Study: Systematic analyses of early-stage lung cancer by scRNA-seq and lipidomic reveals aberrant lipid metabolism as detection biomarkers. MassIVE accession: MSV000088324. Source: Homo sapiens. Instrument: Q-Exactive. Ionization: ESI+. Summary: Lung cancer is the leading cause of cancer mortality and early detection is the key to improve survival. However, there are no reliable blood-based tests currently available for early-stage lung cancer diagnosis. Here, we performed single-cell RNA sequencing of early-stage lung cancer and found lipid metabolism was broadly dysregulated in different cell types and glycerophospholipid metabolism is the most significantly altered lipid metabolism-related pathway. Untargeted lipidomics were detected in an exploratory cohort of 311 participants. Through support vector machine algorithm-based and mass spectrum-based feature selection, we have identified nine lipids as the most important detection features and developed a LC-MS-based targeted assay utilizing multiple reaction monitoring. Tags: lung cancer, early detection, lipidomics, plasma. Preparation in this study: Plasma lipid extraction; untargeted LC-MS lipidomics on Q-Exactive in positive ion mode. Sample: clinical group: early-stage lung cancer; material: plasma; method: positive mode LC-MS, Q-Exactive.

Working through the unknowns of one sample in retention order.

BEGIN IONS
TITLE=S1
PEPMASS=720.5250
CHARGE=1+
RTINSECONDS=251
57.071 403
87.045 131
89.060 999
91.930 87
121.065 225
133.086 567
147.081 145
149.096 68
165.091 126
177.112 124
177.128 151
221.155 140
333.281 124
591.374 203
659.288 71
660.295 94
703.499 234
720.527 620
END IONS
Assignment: Losses from the precursor: NH3 to 703.499. Small ions: 89.060 C4H9O2+, 87.045 C4H7O2+, 57.071 C4H9+. Possible markers: 89.060 (polyethylene glycol unit). Candidate ion formulas, none certain: C38H74NO11+, score 0.36. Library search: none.

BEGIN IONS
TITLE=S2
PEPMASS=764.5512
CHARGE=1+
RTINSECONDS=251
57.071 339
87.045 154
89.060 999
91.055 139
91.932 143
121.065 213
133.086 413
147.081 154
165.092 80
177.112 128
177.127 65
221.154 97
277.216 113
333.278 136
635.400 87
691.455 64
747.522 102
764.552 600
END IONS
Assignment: Ion C40H78NO12+, likely [M+NH4]+ of C40H74O12; structure open. Estimated probability 0.79.
Fragment ions: 57.071 = C4H9+ | 87.045 = C4H7O2+ | 89.060 = C4H9O2+ | 91.055 = C7H7+ | 121.065 = C8H9O+ | 133.086 = C6H13O3+ | 147.081 = C10H11O+ | 165.092 = C10H13O2+ | 177.112 = C8H17O4+ | 177.127 = C12H17O+ | 221.154 = C14H21O2+ | 277.216 = C18H29O2+ | 333.278 = C22H37O2+ | 635.400 = C32H59O12+ | 747.522 = C40H75O12+ loss of NH3 | 764.552 = precursor

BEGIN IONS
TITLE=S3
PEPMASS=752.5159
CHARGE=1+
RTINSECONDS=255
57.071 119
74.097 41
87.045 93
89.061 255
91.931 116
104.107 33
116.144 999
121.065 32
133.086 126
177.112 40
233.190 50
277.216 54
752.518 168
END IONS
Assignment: Small ions: 116.144 C7H18N+, 89.061 C4H9O2+, 87.045 C4H7O2+, 57.071 C4H9+. Possible markers: 89.061 (polyethylene glycol unit). Candidate ion formulas, none certain: C38H74NO13+, score 0.23. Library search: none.

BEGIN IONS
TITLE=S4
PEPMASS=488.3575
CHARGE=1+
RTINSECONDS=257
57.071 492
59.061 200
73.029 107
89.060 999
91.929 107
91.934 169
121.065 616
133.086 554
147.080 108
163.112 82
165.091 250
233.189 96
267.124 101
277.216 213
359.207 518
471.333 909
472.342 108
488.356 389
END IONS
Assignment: Likely CC(C)(C)CC(C)(C)c1ccc(OCCOCCOCCOCCOCCOCCO)cc1 (C26H46O7, [M+NH4]+). Likely class: Benzene and substituted derivatives. Estimated probability 0.75.
Fragment ions: 57.071 = C4H9+ | 73.029 = C3H5O2+ | 121.065 = C8H9O+ | 147.080 = C10H11O+ | 163.112 = C11H15O+ | 165.091 = C10H13O2+ | 233.189 = C16H25O+ | 267.124 = C14H19O5+ | 359.207 = C18H31O7+ | 471.333 = C26H47O7+ loss of NH3 | 488.356 = precursor
Ranked candidates for C26H46O7 [M+NH4]+: CC(C)(C)CC(C)(C)c1ccc(OCCOCCOCCOCCOCCOCCO)cc1, p=75% | not listed, p=25%

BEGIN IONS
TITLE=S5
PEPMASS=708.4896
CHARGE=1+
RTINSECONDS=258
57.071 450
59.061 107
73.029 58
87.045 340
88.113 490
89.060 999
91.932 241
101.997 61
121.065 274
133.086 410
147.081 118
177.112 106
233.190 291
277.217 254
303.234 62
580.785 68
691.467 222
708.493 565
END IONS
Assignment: Best ion formula, uncertain: C36H70NO12+. Estimated probability 0.61.
Fragment ions: 57.071 = C4H9+ | 73.029 = C3H5O2+ | 87.045 = C4H7O2+ | 89.060 = C4H9O2+ | 121.065 = C8H9O+ | 133.086 = C6H13O3+ | 147.081 = C10H11O+ | 177.112 = C8H17O4+ | 233.190 = C16H25O+ | 277.217 = C18H29O2+ | 303.234 = C20H31O2+ | 691.467 = C36H67O12+ loss of NH3 | 708.493 = precursor

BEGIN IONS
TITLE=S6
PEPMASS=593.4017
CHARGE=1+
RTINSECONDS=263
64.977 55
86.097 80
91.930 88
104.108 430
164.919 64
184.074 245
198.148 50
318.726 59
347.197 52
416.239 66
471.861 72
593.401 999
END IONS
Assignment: Small ions: 104.108 C5H14NO+, 86.097 C5H12N+. Possible markers: 104.108 (choline). No confident formula. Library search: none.

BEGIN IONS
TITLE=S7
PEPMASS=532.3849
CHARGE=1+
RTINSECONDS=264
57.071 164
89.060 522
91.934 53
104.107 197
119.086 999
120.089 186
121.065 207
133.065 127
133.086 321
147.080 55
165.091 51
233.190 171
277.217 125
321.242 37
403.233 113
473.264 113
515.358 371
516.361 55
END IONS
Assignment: Tentatively CC(C)(C)CC(C)(C)c1ccc(OCCOCCOCCOCCOCCOCCOCCO)cc1 (C28H50O8, [M+NH4]+). This scan alone may not settle the call. Estimated probability 0.66.
Fragment ions: 57.071 = C4H9+ | 119.086 = C9H11+ | 121.065 = C8H9O+ | 133.065 = C9H9O+ | 147.080 = C10H11O+ | 165.091 = C10H13O2+ | 233.190 = C16H25O+ | 277.217 = C18H29O2+ | 403.233 = C20H35O8+ | 515.358 = C28H51O8+ loss of NH3
Ranked candidates for C28H50O8 [M+NH4]+: CC(C)(C)CC(C)(C)c1ccc(OCCOCCOCCOCCOCCOCCOCCO)cc1, p=66% | CCCCCCCCc1ccc(OCCOCCOCCOCCOCCOCCOCCO)cc1, p=5% | not listed, p=29%

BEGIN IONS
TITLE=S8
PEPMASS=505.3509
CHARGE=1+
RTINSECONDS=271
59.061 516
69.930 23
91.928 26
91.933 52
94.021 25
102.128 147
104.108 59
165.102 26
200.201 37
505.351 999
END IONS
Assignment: The ion is C28H50NaO6+. Another ion of the same compound would help confirm this.
